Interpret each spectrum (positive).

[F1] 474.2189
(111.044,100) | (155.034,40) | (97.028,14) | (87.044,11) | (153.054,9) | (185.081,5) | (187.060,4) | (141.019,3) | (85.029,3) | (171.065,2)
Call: Likely formula C18H32O13 ([M+NH4]+, ion C18H36NO13+). Retention time: 162 s.
Fragment ions: 87.044 C4H7O2+ | 97.028 C5H5O2+ | 111.044 C6H7O2+ | 153.054 C8H9O3+ | 155.034 C7H7O4+ | 185.081 C9H13O4+

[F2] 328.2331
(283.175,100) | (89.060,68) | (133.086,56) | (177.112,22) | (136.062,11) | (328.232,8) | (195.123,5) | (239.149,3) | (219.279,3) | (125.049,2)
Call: Likely formula C14H30O7 ([M+NH4]+, ion C14H34NO7+). Retention time: 168 s.
Chance of each structure for C14H30O7 [M+NH4]+: CCOCCOCCOCCOCCOCCOCCO: 37% | not listed: 63%
Fragment ions: 89.060 C4H9O2+ | 133.086 C6H13O3+ | 177.112 C8H17O4+ | 195.123 C8H19O5+ | 283.175 C12H27O7+ | 328.232 C14H34NO7+ (precursor)

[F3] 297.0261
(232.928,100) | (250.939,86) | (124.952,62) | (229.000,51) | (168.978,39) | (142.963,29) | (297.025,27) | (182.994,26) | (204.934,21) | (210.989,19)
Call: Likely inorganic or metal-containing ion. Retention time: 169 s.

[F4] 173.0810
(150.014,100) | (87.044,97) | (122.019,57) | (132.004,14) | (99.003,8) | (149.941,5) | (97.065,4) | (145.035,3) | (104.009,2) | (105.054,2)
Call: Ion formula probably C8H13O4+. The call may need more than this one scan. Much of the strong signal is not assigned to this ion. Retention time: 169 s.

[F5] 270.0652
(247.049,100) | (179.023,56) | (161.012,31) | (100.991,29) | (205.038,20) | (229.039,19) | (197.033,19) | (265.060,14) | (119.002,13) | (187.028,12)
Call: Likely calcium adduct ion: CaC10H16NO5+. Retention time: 172 s.

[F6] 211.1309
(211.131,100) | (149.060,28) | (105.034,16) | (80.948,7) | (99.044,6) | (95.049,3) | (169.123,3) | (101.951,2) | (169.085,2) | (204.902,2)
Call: Composition C10H20NaO3+; not identified further. Another ion of the same compound would help confirm this. Retention time: 191 s.

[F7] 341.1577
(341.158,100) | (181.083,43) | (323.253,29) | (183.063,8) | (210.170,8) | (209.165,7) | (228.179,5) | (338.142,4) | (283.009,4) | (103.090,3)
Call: Ion formula probably C15H26NaO7+. Retention time: 197 s.
Fragment ions: 181.083 C8H14NaO3+ | 183.063 C7H12NaO4+ | 341.158 C15H26NaO7+ (precursor)

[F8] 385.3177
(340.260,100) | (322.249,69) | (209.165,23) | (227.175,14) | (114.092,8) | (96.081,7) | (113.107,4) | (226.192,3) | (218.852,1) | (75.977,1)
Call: Neutral losses: C2H7N to 340.260. Ranked ion formulas (unconfirmed): C20H41N4O3+ 0.75. The first would be C20H40N4O3 as [M+H]+. Assuming C20H41N4O3+: assigned ions: 340.260 C18H34N3O3+, 322.249 C18H32N3O2+, 227.175 C12H23N2O2+, 209.165 C12H21N2O+, 114.092 C6H12NO+, 113.107 C6H13N2+, 96.081 C6H10N+. Retention time: 198 s.

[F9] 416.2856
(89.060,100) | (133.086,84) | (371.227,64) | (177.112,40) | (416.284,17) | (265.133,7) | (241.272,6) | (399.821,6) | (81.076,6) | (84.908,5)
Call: Likely formula C18H38O9 ([M+NH4]+, ion C18H42NO9+). Class: Organooxygen compounds. Retention time: 200 s.
Chance of each structure for C18H38O9 [M+NH4]+: 3,6,9,12,15,18,21,24-octaoxahexacosan-1-ol, CCOCCOCCOCCOCCOCCOCCOCCOCCO: 24% | not listed: 76%
Fragment ions: 89.060 C4H9O2+ | 133.086 C6H13O3+ | 177.112 C8H17O4+ | 371.227 C16H35O9+ | 416.284 C18H42NO9+ (precursor)

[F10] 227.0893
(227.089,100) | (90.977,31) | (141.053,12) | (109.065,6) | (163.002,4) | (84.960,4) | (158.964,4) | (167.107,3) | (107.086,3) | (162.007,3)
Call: Composition C9H16NaO5+; not identified further. Another ion of the same compound would help confirm this. Retention time: 214 s.

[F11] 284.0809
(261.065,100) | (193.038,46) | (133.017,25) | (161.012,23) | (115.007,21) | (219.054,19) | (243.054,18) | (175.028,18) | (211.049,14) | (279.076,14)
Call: Likely metal adduct ion. Retention time: 215 s.

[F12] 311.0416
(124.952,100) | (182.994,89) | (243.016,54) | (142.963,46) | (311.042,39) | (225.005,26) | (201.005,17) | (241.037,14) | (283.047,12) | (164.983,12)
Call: Neutral losses: CO to 283.047, C6H10O4 to 164.983. Retention time: 216 s.

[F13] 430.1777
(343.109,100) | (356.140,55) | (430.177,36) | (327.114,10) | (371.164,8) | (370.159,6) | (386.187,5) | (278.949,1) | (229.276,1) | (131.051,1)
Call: Ion formula probably C20H29N3NaO4S+. Another ion of the same compound would help confirm this. Retention time: 217 s.
Fragment ions: 327.114 C16H20N2NaO2S+ | 343.109 C16H20N2NaO3S+ | 356.140 C17H23N3NaO2S+ | 370.159 C20H24N3O2S+ | 386.187 C19H29N3NaO2S+ | 430.177 C20H29N3NaO4S+ (precursor)

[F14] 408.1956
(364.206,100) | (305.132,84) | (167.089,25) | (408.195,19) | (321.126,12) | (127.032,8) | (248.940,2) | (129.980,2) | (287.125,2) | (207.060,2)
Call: Ion formula probably C20H30N3O4S+. Retention time: 217 s.
Fragment ions: 127.032 C5H7N2S+ | 167.089 C10H15S+ | 305.132 C16H21N2O2S+ | 321.126 C16H21N2O3S+ | 364.206 C19H30N3O2S+ | 408.195 C20H30N3O4S+ (precursor)

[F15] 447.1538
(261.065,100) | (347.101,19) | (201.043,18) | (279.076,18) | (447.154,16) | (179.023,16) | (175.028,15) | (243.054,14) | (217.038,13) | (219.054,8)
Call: Likely metal adduct ion. Retention time: 219 s.

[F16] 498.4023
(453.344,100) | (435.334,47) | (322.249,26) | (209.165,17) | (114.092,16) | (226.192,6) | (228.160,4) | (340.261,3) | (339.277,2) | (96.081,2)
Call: Neutral losses: C2H7N to 453.344. Small ions: 114.092 C6H12NO+. Retention time: 236 s.

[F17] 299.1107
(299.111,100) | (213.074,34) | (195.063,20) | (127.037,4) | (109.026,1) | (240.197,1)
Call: [M+Na]+ of C12H20O7; a weak lead is 3R-[3R-(3R-Hydroxybutyryloxy)-butyryloxy)buteric acid, CC(O)CC(=O)OC(C)CC(=O)OC(C)CC(=O)O or something close to it. Retention time: 255 s.
Chance of each structure for C12H20O7 [M+Na]+: 3R-[3R-(3R-Hydroxybutyryloxy)-butyryloxy)buteric acid, CC(O)CC(=O)OC(C)CC(=O)OC(C)CC(=O)O: 41% | not listed: 59%
Fragment ions: 127.037 C4H8NaO3+ | 195.063 C8H12NaO4+ | 213.074 C8H14NaO5+ | 299.111 C12H20NaO7+ (precursor)

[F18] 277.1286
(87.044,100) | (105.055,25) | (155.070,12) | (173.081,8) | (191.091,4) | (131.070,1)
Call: [M+H]+ of C12H20O7; a weak lead is 3R-[3R-(3R-Hydroxybutyryloxy)-butyryloxy)buteric acid, CC(O)CC(=O)OC(C)CC(=O)OC(C)CC(=O)O or something close to it. Retention time: 256 s.
Chance of each structure for C12H20O7 [M+H]+: 3R-[3R-(3R-Hydroxybutyryloxy)-butyryloxy)buteric acid, CC(O)CC(=O)OC(C)CC(=O)OC(C)CC(=O)O: 33% | not listed: 67%
Fragment ions: 87.044 C4H7O2+ | 105.055 C4H9O3+ | 155.070 C8H11O3+ | 173.081 C8H13O4+

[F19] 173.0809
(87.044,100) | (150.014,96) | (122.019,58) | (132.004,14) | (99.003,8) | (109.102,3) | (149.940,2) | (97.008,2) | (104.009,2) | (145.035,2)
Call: Ion formula probably C8H13O4+. The call may need more than this one scan. Much of the strong signal is not assigned to this ion. Retention time: 256 s.

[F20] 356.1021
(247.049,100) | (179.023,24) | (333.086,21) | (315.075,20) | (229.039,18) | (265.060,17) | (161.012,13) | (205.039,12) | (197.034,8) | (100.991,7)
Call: Likely metal adduct ion. Retention time: 257 s.

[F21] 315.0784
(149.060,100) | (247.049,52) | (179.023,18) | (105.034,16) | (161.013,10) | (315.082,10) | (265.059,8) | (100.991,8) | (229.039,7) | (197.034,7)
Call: Likely calcium adduct ion: CaC15H17NO4+. Retention time: 257 s.

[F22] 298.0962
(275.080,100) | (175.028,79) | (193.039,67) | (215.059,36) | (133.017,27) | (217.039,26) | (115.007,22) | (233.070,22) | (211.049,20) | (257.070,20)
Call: Likely metal adduct ion. Retention time: 260 s.

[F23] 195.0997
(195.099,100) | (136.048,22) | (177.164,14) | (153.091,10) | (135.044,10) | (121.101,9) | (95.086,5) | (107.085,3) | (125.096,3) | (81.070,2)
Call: Small ions: 121.101 C9H13+, 107.085 C8H11+, 95.086 C7H11+, 81.070 C6H9+. Retention time: 268 s.

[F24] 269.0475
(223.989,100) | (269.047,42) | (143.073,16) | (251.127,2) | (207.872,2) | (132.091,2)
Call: Ion formula probably C11H10N4NaOS+. Retention time: 274 s.
Fragment ions: 143.073 C10H9N+• | 269.047 C11H10N4NaOS+ (precursor)

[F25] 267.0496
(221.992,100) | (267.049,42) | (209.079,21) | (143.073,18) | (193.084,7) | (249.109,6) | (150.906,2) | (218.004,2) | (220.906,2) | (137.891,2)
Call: Neutral losses: C2H7N to 221.992. Ranked ion formulas (unconfirmed): C12H16BrN2+ 0.37. Retention time: 275 s.

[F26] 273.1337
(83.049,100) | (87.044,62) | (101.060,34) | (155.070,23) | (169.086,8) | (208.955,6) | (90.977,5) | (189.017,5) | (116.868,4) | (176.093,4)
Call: Likely formula C13H20O6 ([M+H]+, ion C13H21O6+). Retention time: 293 s.
Chance of each structure for C13H20O6 [M+H]+: CC1CCC(=O)OC(C)CC(=O)OC(C)CC(=O)O1 (in silico): 16% | CCC1CC(=O)OC(C)CC(=O)OC(C)CC(=O)O1: 8% | not listed: 76%
Fragment ions: 83.049 C5H7O+ | 87.044 C4H7O2+ | 101.060 C5H9O2+ | 155.070 C8H11O3+ | 169.086 C9H13O3+

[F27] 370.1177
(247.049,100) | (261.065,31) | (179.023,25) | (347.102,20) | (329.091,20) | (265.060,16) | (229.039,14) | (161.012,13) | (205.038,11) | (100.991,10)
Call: Likely metal adduct ion. Retention time: 295 s.

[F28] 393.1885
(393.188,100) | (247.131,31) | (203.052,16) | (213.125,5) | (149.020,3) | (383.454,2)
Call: Ion formula probably C19H30NaO7+. Retention time: 295 s.
Fragment ions: 203.052 C6H12NaO6+ | 213.125 C13H18NaO+ | 247.131 C13H20NaO3+ | 393.188 C19H30NaO7+ (precursor)

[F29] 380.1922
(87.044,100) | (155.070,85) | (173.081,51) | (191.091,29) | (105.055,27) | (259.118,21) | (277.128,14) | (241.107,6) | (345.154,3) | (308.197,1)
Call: [M+NH4]+ of C16H26O9; a weak lead is CC(O)CC(=O)OC(C)CC(=O)OC(C)CC(=O)OC(C)CC(=O)O or something close to it. Retention time: 316 s.
Chance of each structure for C16H26O9 [M+NH4]+: CC(O)CC(=O)OC(C)CC(=O)OC(C)CC(=O)OC(C)CC(=O)O: 41% | not listed: 59%
Fragment ions: 87.044 C4H7O2+ | 105.055 C4H9O3+ | 155.070 C8H11O3+ | 173.081 C8H13O4+ | 191.091 C8H15O5+ | 259.118 C12H19O6+ | 277.128 C12H21O7+

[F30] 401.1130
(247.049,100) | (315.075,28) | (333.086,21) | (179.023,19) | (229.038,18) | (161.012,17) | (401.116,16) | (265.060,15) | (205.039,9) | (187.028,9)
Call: Likely metal adduct ion. Retention time: 317 s.

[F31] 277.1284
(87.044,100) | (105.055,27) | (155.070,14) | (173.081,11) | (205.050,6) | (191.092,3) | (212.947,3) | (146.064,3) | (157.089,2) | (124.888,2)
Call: [M+H]+ of C12H20O7; a weak lead is 3R-[3R-(3R-Hydroxybutyryloxy)-butyryloxy)buteric acid, CC(O)CC(=O)OC(C)CC(=O)OC(C)CC(=O)O or something close to it. Retention time: 317 s.
Chance of each structure for C12H20O7 [M+H]+: 3R-[3R-(3R-Hydroxybutyryloxy)-butyryloxy)buteric acid, CC(O)CC(=O)OC(C)CC(=O)OC(C)CC(=O)O: 33% | not listed: 67%
Fragment ions: 87.044 C4H7O2+ | 105.055 C4H9O3+ | 155.070 C8H11O3+ | 173.081 C8H13O4+

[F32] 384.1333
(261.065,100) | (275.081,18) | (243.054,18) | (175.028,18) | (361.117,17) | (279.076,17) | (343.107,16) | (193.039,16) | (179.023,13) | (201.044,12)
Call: Likely metal adduct ion. Retention time: 331 s.

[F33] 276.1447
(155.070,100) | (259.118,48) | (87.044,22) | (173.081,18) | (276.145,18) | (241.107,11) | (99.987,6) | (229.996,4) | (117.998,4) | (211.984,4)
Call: [M+NH4]+ of C12H18O6; a weak lead is 4,8,12-trimethyl-1,5,9-trioxacyclododecane-2,6,10-trione, CC1CC(=O)OC(C)CC(=O)OC(C)CC(=O)O1 or something close to it. Retention time: 333 s.
Chance of each structure for C12H18O6 [M+NH4]+: 4,8,12-trimethyl-1,5,9-trioxacyclododecane-2,6,10-trione, CC1CC(=O)OC(C)CC(=O)OC(C)CC(=O)O1: 29% | 3,8,12-trimethyl-1,5,9-trioxacyclododecane-2,6,10-trione, CC1CC(=O)OCC(C)C(=O)OC(C)CC(=O)O1: 6% | 3-(3-but-3-enoyloxybutanoyloxy)butanoic acid, C=CCC(=O)OC(C)CC(=O)OC(C)CC(=O)O: 3% | not listed: 62%
Fragment ions: 87.044 C4H7O2+ | 155.070 C8H11O3+ | 173.081 C8H13O4+ | 241.107 C12H17O5+ | 259.118 C12H19O6+ | 276.145 C12H22NO6+ (precursor)

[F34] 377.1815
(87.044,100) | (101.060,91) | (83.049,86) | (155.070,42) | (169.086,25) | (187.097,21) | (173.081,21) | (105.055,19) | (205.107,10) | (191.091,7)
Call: Composition C17H29O9+; not identified further. This scan alone may not settle the call. Retention time: 349 s.
Fragment ions: 83.049 C5H7O+ | 87.044 C4H7O2+ | 101.060 C5H9O2+ | 105.055 C4H9O3+ | 155.070 C8H11O3+ | 169.086 C9H13O3+ | 173.081 C8H13O4+ | 187.097 C9H15O4+ | 191.091 C8H15O5+ | 205.107 C9H17O5+

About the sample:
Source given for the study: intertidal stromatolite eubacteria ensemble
Mass spectrometer: Q Exactive
Preparation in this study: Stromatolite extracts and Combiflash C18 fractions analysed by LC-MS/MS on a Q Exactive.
Material: stromatolite
Flag: 7
Setting: intertidal pool
Study: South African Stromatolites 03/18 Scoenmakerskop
